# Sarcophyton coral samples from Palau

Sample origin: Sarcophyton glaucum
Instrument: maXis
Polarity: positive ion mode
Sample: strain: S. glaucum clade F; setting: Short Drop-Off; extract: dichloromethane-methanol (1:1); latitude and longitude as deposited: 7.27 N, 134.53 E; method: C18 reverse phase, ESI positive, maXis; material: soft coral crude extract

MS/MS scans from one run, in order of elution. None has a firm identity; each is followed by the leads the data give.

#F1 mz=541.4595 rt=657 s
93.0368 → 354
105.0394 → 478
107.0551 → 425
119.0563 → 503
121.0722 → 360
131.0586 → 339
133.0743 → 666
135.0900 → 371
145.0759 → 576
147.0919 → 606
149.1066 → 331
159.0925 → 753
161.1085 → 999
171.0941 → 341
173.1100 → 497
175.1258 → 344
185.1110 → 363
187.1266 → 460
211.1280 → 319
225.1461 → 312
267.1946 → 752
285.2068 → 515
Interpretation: Small ions: 145.0759 C9H9N2+.

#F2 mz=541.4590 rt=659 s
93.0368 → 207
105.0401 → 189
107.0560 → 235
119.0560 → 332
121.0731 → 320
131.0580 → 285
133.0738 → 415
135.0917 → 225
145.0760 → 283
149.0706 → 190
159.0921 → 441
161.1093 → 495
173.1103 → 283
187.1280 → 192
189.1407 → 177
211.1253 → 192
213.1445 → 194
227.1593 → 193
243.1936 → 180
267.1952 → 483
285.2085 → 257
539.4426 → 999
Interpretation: Small ions: 145.0760 C9H9N2+, 135.0917 C8H11N2+.

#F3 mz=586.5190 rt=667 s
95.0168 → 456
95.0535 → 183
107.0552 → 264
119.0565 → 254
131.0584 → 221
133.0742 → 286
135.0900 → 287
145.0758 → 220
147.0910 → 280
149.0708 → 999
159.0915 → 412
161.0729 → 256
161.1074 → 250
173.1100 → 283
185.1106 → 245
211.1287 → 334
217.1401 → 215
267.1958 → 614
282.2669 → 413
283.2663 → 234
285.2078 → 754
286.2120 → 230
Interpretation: Small ions: 161.1074 C10H13N2+, 145.0758 C9H9N2+.

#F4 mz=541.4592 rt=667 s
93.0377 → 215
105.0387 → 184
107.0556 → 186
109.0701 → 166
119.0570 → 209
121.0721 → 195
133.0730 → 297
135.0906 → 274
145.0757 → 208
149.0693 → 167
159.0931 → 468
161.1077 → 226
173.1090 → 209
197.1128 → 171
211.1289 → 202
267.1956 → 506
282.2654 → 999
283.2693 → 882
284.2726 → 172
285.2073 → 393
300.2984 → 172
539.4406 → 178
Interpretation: Small ions: 161.1077 C10H13N2+, 145.0757 C9H9N2+.

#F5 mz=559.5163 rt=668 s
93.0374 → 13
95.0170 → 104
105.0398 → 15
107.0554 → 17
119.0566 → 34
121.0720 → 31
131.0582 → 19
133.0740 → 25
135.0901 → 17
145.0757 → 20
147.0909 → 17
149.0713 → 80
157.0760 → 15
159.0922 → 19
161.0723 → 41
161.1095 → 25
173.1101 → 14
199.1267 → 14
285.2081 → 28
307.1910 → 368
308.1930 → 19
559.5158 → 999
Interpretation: Small ions: 145.0757 C9H9N2+.

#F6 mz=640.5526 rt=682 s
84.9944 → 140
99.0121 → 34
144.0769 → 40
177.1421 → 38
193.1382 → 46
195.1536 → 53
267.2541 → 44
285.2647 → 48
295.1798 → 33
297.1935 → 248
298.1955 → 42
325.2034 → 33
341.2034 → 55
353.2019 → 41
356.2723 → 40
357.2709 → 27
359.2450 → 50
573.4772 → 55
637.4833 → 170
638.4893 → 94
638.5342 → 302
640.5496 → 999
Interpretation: Small ions: 144.0769 C5H10N3O2+.

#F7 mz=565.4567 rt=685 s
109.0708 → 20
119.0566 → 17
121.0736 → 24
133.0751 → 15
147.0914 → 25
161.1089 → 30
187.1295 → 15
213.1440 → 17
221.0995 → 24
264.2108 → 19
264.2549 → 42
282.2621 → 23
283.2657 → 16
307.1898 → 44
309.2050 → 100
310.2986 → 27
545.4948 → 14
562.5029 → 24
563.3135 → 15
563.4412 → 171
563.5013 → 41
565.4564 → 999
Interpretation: Unassigned.

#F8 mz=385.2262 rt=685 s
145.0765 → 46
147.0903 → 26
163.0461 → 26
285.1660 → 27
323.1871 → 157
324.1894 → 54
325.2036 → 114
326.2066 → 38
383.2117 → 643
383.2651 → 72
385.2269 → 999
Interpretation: Losses from the precursor: C2H4O2 to 325.2036. Small ions: 145.0765 C9H9N2+.

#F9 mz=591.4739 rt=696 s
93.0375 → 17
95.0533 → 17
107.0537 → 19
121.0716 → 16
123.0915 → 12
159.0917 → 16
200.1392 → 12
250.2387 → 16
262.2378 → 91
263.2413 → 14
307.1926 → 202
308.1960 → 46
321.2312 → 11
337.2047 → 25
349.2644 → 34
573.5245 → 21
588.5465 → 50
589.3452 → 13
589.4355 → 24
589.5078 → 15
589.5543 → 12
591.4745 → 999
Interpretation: Small ions: 123.0915 C7H11N2+.

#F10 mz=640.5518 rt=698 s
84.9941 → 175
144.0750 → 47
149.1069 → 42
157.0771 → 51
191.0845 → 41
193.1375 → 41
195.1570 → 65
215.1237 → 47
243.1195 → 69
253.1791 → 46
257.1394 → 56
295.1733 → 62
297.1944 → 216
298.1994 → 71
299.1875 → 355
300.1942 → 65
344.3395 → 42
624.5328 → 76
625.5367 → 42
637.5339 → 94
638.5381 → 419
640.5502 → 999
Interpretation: Small ions: 149.1069 C9H13N2+.

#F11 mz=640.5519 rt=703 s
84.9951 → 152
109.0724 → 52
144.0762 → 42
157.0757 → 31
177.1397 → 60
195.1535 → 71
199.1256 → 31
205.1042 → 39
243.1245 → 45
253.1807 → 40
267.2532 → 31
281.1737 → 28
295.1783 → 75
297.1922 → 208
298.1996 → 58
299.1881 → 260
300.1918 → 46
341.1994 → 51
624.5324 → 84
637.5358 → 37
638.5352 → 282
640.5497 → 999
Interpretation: Small ions: 157.0757 C10H9N2+, 144.0762 C5H10N3O2+.

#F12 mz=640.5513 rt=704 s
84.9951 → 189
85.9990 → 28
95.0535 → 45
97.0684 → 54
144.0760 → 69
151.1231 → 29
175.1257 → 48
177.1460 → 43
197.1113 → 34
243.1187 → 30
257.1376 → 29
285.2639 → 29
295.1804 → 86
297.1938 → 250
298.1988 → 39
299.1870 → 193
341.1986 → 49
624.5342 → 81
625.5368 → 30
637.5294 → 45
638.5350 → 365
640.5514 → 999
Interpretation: Small ions: 151.1231 C9H15N2+. Ranked ion formulas (unconfirmed): C38H74NO6+, score 0.29.

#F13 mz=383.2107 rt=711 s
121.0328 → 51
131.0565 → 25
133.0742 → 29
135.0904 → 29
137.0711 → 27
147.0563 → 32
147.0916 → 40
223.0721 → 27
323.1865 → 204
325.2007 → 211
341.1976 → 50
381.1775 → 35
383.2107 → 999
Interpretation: Small ions: 137.0711 C7H9N2O+.

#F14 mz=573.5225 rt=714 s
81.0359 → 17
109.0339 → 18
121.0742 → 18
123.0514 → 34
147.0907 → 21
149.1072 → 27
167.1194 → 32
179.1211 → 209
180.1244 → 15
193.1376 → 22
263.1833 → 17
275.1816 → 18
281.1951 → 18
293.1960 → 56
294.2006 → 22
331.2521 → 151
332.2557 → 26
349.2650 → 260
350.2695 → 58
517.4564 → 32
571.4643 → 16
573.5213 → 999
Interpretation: Small ions: 149.1072 C9H13N2+.

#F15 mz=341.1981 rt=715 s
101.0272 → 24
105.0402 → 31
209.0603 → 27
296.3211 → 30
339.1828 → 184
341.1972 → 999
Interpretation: Ranked ion formulas (unconfirmed): C19H25N4O2+, score 0.37.

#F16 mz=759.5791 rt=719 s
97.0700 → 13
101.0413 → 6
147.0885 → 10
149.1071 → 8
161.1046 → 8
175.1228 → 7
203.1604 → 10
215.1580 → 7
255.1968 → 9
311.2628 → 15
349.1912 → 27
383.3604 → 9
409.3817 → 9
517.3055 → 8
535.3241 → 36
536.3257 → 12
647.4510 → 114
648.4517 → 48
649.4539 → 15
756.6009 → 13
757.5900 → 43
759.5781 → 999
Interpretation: Small ions: 149.1071 C9H13N2+.

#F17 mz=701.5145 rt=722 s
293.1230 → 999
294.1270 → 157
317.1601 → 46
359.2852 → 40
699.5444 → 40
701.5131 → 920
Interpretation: Ranked ion formulas (unconfirmed): C38H73N2O7S+, score 0.38.

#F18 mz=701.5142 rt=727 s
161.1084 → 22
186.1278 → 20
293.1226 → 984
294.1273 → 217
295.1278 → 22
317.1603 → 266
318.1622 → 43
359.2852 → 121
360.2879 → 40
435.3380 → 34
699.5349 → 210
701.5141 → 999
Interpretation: Ranked ion formulas (unconfirmed): C38H73N2O7S+, score 0.19.

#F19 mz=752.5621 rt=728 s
105.0390 → 43
107.0560 → 39
119.0569 → 53
129.0274 → 45
133.0734 → 39
135.0907 → 54
161.1087 → 46
203.1597 → 108
269.2104 → 45 = C16H29O3+
294.3031 → 91
307.2863 → 136
308.2880 → 45
330.2677 → 41
349.1877 → 99
361.2646 → 999
362.2668 → 217
363.2694 → 34
392.2841 → 313
393.2886 → 77
611.5401 → 86 = C41H71O3+ loss of C2H8NO4P
612.5430 → 42
752.5533 → 41 = C43H79NO7P+ precursor
Interpretation: Tentatively the lipid PE O-38:5 (C43H78NO7P, [M+H]+). This scan alone may not settle the call.

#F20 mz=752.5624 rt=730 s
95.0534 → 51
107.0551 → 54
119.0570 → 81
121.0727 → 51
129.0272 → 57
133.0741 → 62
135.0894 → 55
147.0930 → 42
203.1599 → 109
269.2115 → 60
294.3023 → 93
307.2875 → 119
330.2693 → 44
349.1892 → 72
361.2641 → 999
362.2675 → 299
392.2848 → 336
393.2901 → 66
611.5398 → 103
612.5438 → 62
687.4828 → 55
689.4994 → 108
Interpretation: The ion is C43H79NO7P+. This scan alone may not settle the call.

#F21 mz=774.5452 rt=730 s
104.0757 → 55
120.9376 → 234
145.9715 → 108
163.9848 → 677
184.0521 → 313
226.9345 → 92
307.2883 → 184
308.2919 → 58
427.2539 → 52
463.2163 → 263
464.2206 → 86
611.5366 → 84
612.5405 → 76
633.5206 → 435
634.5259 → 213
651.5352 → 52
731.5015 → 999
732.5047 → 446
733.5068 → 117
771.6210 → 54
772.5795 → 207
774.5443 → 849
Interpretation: Best ion formula, uncertain: C43H78NNaO7P+. This ion alone may not settle the call.

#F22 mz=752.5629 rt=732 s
93.0377 → 50
119.0567 → 60
129.0275 → 50
133.0740 → 51
135.0904 → 56
158.9407 → 50
175.1260 → 49
203.1595 → 157
226.9334 → 59
269.2125 → 80
294.3003 → 84
307.2871 → 129
361.2647 → 999
362.2673 → 284
363.2737 → 59
392.2842 → 325
393.2911 → 88
546.2559 → 79
611.5409 → 110 = C41H71O3+ loss of C2H8NO4P
687.4816 → 245
688.4878 → 59
689.4964 → 393
Interpretation: Tentatively the lipid PE O-38:5 (C43H78NO7P, [M+H]+). This scan alone may not settle the call.
